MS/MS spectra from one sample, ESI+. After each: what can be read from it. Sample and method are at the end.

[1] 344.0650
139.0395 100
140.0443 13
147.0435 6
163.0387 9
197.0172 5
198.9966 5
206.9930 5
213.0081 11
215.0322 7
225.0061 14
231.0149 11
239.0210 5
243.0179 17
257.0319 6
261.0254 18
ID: No annotation. RT = 1.5 min

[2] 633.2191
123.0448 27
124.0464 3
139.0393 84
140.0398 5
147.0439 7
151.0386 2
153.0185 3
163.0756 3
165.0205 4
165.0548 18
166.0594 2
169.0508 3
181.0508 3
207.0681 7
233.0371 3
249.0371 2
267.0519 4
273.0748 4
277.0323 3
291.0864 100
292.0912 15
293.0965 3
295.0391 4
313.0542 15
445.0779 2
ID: Tentative formulas, best first: C31H37O14+, score 0.52. If right, neutral C31H36O14, [M+H]+. If C31H37O14+: peaks explained: 313.0542 C13H13O9+, 291.0864 C15H15O6+, 273.0748 C15H13O5+, 207.0681 C11H11O4+, 165.0548 C9H9O3+, 165.0205 C8H5O4+, 147.0439 C9H7O2+, 139.0393 C7H7O3+, 123.0448 C7H7O2+. RT = 1.8 min

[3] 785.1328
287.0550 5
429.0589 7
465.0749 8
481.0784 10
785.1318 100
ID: Tentatively epigallocatechin-(4beta->8)-epigallocatechin-3-O-gallate, O=C(OC1Cc2c(O)cc(O)c(C3c4c(O)cc(O)cc4OC(c4cc(O)c(O)c(O)c4)C3O)c2OC1c1cc(O)c(O)c(O)c1)c1cc(O)c(O)c(O)c1 (C37H30O18, [M+Na]+). RT = 2.4 min.
Structure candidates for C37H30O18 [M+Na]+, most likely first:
epigallocatechin-(4beta->8)-epigallocatechin-3-O-gallate, O=C(OC1Cc2c(O)cc(O)c(C3c4c(O)cc(O)cc4OC(c4cc(O)c(O)c(O)c4)C3O)c2OC1c1cc(O)c(O)c(O)c1)c1cc(O)c(O)c(O)c1 66%
something else 34%

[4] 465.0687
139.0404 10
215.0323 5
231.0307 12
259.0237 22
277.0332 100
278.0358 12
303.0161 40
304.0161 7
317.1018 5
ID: C20H17O13+; most likely C20H16O13 as [M+H]+. No structure assigned. RT = 2.6 min.
Fragment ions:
277.0332 C13H9O7+
259.0237 C13H7O6+
231.0307 C12H7O5+
215.0323 C12H7O4+
139.0404 C7H7O3+

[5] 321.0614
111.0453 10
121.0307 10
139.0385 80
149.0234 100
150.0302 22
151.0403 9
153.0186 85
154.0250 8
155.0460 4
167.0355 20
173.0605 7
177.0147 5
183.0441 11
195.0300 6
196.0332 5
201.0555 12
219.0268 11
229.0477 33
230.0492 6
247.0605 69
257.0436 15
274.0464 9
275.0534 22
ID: Tentatively Dihydromyricetin, O=C1c2c(O)cc(O)cc2OC(c2cc(O)c(O)c(O)c2)C1O (C15H12O8, [M+H]+). RT = 2.9 min.
Fragment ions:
275.0534 C14H11O6+
257.0436 C14H9O5+
247.0605 C13H11O5+
229.0477 C13H9O4+
219.0268 C11H7O5+
201.0555 C12H9O3+
195.0300 C9H7O5+
183.0441 C12H7O2+
173.0605 C11H9O2+
167.0355 C8H7O4+
153.0186 C7H5O4+
151.0403 C8H7O3+
149.0234 C8H5O3+
139.0385 C7H7O3+
111.0453 C6H7O2+
Structure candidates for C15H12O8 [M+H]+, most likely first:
Dihydromyricetin, O=C1c2c(O)cc(O)cc2OC(c2cc(O)c(O)c(O)c2)C1O 65%
O=C1C(O)c2c(O)cc(O)cc2OC1c1ccc(O)c(O)c1O 15%
O=C1c2c(O)cc(O)cc2OC(c2cc(O)c(O)cc2O)C1O 5%
O=C1c2c(O)cc(O)cc2OC(c2c(O)cc(O)cc2O)C1O 5%
something else 10%

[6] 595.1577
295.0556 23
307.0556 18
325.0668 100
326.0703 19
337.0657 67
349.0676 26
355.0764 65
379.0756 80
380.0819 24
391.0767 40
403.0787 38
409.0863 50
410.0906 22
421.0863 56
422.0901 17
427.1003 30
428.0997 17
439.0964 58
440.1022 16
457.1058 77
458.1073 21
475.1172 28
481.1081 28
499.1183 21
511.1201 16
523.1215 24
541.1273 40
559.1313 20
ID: Neutral losses: 3 H2O to 541.1273. Tentative formulas, best first: C29H27N2O12+, score 0.16. RT = 3.4 min

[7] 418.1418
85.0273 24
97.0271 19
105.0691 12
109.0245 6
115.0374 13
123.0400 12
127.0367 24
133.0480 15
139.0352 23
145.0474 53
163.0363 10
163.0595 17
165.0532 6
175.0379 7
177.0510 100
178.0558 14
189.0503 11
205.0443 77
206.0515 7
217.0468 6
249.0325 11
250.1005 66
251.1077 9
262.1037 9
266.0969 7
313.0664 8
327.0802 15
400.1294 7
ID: Neutral losses: C3H9NO2 to 327.0802. Tentative formulas, best first: C20H24N3O5S+, score 0.43. RT = 3.5 min

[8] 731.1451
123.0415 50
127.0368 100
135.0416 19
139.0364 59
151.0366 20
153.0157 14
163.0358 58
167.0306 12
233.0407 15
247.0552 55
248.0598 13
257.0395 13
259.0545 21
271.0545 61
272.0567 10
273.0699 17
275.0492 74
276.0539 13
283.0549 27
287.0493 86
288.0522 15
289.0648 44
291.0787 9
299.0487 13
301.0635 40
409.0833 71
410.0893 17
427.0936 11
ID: Tentative formulas, best first: C31H32NaO19+, score 0.15. RT = 3.5 min

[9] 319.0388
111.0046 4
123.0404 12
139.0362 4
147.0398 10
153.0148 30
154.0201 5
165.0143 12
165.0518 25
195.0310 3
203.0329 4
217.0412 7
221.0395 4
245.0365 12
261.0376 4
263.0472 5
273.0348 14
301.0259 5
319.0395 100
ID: Neutral losses: CH2O2 to 273.0348, C2H2O3 to 245.0365. Tentative formulas, best first: C9H16N2NaO5S2+, score 0.09. RT = 3.6 min

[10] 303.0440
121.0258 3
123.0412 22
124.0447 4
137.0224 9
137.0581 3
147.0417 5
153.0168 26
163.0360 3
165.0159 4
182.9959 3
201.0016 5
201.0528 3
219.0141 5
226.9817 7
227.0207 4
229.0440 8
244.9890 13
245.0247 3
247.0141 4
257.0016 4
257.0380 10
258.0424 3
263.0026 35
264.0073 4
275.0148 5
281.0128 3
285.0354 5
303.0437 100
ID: Neutral losses: H2O to 285.0354, C2H4 to 275.0148, CH2O2 to 257.0380, C2H2O3 to 229.0440. RT = 3.8 min

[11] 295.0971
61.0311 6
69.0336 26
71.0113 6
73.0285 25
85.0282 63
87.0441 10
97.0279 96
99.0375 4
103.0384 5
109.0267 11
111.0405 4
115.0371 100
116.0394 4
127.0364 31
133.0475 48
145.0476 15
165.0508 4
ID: Best ion formula, uncertain: C18H15O4+. This ion alone may not settle the call. RT = 4.7 min.
Fragment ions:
103.0384 C4H7O3+
97.0279 C5H5O2+
87.0441 C4H7O2+
85.0282 C4H5O2+
73.0285 C3H5O2+
71.0113 C3H3O2+
69.0336 C4H5O+

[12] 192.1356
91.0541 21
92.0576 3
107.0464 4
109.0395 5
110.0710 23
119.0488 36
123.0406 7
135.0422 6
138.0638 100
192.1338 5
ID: Best ion formula, uncertain: C12H18NO+. Much of the strong signal is not assigned to this ion. RT = 5.2 min

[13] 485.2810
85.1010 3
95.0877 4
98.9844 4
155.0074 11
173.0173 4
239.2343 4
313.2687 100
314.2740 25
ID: Probably LPG 16:0, C22H45O9P, as [M+H]+. RT = 7.1 min.
Fragment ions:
98.9844 H4O4P+

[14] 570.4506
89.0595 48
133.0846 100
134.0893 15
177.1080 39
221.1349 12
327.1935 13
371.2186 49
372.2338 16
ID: C29H64NO9+; most likely C29H60O9 as [M+NH4]+. No structure assigned. This scan alone may not settle the call. RT = 8.1 min.
Fragment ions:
221.1349 C17H17+
133.0846 C6H13O3+
89.0595 C4H9O2+
Structure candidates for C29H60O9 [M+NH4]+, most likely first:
CCCCCCCCCCCC(C)OCCOCCOCCOCCOCCOCCOCCOCCO 19%
CCCCCCCCCCCCCOCCOCCOCCOCCOCCOCCOCCOCCO 10%
CCCCCCCCCCC(CC)OCCOCCOCCOCCOCCOCCOCCOCCO (in silico) 3%
something else 68%

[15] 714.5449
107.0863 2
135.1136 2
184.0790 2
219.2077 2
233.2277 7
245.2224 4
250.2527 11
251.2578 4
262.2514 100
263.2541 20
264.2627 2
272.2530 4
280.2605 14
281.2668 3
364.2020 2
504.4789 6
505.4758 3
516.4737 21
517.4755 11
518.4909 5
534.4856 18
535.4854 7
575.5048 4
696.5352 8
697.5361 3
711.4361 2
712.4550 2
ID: Tentatively the lipid HexCer 34:2;O3 (C40H75NO9, [M+H]+). RT = 9.9 min.
Fragment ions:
696.5352 C40H74NO8+
575.5048 C37H67O4+
535.4854 C38H63O+
534.4856 C34H64NO3+
518.4909 C34H64NO2+
517.4755 C38H61+
516.4737 C34H62NO2+
504.4789 C33H62NO2+
262.2514 C18H32N+
250.2527 C17H32N+
233.2277 C17H29+

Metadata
Source given for the study: food metagenome
MS platform: maXis
Sample metadata: method: C18 reverse phase UHPLC, ESI positive, Bruker maXis impact HD; extract: ethanol-water (19:1); setting: solid material, frozen; material: Tea_leaf_green; food category: food_source_plant
Title: GFOP - Food - Beverage - Data set 1
Keywords: GFOP, Food, Beverage, FoodOmics, untargeted metabolomics
MassIVE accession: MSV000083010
